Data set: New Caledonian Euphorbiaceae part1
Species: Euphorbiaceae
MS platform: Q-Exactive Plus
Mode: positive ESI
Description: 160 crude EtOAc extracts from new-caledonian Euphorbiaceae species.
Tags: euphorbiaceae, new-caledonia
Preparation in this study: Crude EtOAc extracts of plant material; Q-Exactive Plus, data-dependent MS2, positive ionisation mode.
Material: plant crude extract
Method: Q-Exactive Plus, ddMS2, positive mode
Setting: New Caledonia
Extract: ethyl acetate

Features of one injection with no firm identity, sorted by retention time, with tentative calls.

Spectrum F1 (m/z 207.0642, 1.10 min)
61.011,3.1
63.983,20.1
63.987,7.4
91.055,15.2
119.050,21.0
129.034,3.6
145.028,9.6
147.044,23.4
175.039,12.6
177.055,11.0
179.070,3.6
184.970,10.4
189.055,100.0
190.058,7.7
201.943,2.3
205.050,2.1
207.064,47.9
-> Fragments with one fitting formula: 91.055 C7H7+. Commonly read as 91.055 (benzyl or tropylium), though other structures fit.

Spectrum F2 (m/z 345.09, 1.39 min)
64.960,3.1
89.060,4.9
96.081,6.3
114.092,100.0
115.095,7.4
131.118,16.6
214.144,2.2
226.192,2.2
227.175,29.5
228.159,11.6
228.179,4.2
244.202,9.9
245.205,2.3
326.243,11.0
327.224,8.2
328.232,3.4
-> Fragments with one fitting formula: 131.118 C6H15N2O+, 114.092 C6H12NO+, 96.081 C6H10N+.

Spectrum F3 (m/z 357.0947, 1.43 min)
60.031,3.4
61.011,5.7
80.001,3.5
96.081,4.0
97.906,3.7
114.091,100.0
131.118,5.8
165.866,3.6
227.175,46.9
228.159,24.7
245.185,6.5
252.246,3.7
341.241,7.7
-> Fragments with one fitting formula: 131.118 C6H15N2O+, 114.091 C6H12NO+.

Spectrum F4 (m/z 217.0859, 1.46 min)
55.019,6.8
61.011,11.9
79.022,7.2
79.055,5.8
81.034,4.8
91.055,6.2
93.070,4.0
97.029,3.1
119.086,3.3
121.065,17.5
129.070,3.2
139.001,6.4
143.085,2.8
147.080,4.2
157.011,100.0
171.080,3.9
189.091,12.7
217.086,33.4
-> Fragments with one fitting formula: 121.065 C8H9O+, 91.055 C7H7+, 79.055 C6H7+.

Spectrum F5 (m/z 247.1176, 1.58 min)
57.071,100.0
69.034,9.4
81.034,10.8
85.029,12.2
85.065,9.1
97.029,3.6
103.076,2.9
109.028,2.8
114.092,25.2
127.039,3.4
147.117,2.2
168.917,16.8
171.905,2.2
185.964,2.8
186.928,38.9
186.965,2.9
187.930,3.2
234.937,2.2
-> Fragments with one fitting formula: 114.092 C6H12NO+, 85.065 C5H9O+, 85.029 C4H5O2+, 81.034 C5H5O+, 69.034 C4H5O+, 57.071 C4H9+.

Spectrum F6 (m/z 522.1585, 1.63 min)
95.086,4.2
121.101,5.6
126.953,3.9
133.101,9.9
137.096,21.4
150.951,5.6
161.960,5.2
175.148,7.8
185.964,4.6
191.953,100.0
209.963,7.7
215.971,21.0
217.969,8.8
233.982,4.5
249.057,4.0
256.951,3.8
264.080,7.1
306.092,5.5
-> No confident match or formula.

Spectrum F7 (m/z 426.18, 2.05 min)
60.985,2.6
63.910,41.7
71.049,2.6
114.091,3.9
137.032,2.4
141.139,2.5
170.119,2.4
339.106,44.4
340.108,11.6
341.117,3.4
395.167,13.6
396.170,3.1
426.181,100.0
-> Fragments with one fitting formula: 141.139 C8H17N2+, 114.091 C6H12NO+, 71.049 C4H7O+.

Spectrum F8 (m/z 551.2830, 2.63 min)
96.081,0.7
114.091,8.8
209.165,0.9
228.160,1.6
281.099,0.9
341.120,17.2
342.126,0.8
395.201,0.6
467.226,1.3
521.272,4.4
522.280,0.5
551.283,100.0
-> Fragments with one fitting formula: 114.091 C6H12NO+.

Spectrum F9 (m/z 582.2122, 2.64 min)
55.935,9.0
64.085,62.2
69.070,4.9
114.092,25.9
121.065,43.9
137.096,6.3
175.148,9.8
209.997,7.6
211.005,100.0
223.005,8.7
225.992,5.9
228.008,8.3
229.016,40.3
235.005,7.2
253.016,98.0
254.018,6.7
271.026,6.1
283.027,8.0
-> Fragments with one fitting formula: 137.096 C9H13O+, 121.065 C8H9O+, 114.092 C6H12NO+.

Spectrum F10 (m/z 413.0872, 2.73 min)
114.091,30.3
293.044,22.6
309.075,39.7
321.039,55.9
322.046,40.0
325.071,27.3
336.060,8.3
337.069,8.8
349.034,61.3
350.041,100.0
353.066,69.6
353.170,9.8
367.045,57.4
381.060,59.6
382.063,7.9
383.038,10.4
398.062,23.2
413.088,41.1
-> Fragments with one fitting formula: 114.091 C6H12NO+.

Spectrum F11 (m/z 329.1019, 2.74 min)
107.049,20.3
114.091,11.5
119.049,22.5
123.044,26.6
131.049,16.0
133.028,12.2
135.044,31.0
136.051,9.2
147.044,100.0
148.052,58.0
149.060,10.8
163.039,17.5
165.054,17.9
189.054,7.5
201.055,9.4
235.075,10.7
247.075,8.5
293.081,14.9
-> Fragments with one fitting formula: 123.044 C7H7O2+, 114.091 C6H12NO+, 107.049 C7H7O+.

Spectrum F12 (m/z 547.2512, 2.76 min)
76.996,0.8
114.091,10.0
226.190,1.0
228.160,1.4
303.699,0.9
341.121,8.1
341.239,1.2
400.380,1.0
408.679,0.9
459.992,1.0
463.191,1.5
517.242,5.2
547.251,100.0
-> Fragments with one fitting formula: 114.091 C6H12NO+.

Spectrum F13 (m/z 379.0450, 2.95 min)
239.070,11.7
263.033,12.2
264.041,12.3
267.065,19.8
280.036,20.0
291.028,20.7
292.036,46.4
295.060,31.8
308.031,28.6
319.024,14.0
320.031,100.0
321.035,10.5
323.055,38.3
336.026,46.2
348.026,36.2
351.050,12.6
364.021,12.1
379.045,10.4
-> Unknown.

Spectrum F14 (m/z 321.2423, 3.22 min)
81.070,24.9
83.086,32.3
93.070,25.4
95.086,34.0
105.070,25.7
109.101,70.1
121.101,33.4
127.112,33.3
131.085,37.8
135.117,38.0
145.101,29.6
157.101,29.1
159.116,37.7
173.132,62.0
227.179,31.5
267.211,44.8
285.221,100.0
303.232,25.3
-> Fragments with one fitting formula: 131.085 C10H11+, 127.112 C8H15O+, 109.101 C8H13+, 105.070 C8H9+, 95.086 C7H11+, 93.070 C7H9+, 83.086 C6H11+, 81.070 C6H9+.

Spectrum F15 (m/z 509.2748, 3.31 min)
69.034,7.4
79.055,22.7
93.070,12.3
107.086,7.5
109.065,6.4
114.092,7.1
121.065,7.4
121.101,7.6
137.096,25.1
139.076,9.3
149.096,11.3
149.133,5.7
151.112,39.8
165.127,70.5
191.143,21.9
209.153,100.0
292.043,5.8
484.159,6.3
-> Fragments with one fitting formula: 165.127 C11H17O+, 151.112 C10H15O+, 149.133 C11H17+, 149.096 C10H13O+, 137.096 C9H13O+, 121.065 C8H9O+, 114.092 C6H12NO+, 109.065 C7H9O+, 107.086 C8H11+, 93.070 C7H9+, 79.055 C6H7+, 69.034 C4H5O+.

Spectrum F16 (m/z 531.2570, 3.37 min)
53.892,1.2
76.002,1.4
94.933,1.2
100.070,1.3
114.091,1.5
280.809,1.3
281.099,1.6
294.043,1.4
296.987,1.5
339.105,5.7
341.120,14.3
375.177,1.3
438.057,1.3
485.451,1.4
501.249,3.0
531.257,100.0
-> Fragments with one fitting formula: 114.091 C6H12NO+.

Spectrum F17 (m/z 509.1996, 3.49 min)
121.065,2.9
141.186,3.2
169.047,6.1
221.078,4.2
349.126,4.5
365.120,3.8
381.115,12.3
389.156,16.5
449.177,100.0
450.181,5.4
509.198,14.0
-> No confident match or formula.

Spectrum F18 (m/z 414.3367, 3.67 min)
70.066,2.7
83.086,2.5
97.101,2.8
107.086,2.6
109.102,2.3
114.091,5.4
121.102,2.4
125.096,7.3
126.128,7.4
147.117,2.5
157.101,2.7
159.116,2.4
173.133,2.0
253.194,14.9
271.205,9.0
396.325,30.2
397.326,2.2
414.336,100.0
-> Fragments with one fitting formula: 173.133 C13H17+, 126.128 C8H16N+, 125.096 C8H13O+, 114.091 C6H12NO+, 109.102 C8H13+, 107.086 C8H11+, 97.101 C7H13+, 83.086 C6H11+, 70.066 C4H8N+.

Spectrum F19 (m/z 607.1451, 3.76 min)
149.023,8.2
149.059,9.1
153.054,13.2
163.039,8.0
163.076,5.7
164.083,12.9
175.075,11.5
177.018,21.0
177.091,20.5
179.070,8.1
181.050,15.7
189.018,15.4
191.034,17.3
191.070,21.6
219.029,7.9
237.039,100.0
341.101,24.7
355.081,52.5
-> Not annotated.

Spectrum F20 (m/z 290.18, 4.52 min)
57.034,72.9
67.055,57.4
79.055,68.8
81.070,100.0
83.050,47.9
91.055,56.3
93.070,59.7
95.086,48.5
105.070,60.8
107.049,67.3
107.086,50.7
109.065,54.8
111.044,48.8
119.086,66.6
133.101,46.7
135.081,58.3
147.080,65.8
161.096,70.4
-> Fragments with one fitting formula: 95.086 C7H11+, 83.050 C5H7O+, 81.070 C6H9+, 79.055 C6H7+, 67.055 C5H7+, 57.034 C3H5O+.

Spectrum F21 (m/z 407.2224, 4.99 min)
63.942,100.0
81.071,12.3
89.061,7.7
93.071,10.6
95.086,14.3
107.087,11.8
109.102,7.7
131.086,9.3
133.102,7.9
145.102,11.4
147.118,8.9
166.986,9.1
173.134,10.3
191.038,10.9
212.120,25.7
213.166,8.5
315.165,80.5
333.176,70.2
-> Fragments with one fitting formula: 131.086 C10H11+.

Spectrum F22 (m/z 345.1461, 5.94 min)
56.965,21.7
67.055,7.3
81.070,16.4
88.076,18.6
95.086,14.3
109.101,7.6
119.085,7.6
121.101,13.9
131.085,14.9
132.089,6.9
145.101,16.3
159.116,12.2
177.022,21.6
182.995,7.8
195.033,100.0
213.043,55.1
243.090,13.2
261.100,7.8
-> Fragments with one fitting formula: 131.085 C10H11+, 119.085 C9H11+, 109.101 C8H13+, 95.086 C7H11+, 88.076 C4H10NO+, 81.070 C6H9+, 67.055 C5H7+.

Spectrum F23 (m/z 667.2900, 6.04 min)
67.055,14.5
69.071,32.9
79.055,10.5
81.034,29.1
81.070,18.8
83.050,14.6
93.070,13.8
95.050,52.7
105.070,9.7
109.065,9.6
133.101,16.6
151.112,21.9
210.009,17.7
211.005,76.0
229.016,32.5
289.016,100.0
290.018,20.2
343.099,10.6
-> Fragments with one fitting formula: 151.112 C10H15O+, 109.065 C7H9O+, 105.070 C8H9+, 95.050 C6H7O+, 93.070 C7H9+, 83.050 C5H7O+, 81.070 C6H9+, 81.034 C5H5O+, 79.055 C6H7+, 69.071 C5H9+, 67.055 C5H7+.

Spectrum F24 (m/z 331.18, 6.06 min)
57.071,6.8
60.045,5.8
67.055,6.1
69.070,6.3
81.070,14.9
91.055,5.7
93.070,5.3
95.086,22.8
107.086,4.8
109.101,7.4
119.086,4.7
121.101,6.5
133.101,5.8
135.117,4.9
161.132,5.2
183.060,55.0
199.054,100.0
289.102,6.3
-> Fragments with one fitting formula: 161.132 C12H17+, 109.101 C8H13+, 95.086 C7H11+, 93.070 C7H9+, 91.055 C7H7+, 81.070 C6H9+, 69.070 C5H9+, 67.055 C5H7+, 60.045 C2H6NO+, 57.071 C4H9+.

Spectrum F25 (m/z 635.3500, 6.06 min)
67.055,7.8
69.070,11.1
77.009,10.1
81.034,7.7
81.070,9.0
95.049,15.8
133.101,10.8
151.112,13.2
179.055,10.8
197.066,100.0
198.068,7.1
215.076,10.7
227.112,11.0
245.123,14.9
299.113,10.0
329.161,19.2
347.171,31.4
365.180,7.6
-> Fragments with one fitting formula: 151.112 C10H15O+, 95.049 C6H7O+, 81.070 C6H9+, 81.034 C5H5O+, 69.070 C5H9+, 67.055 C5H7+.
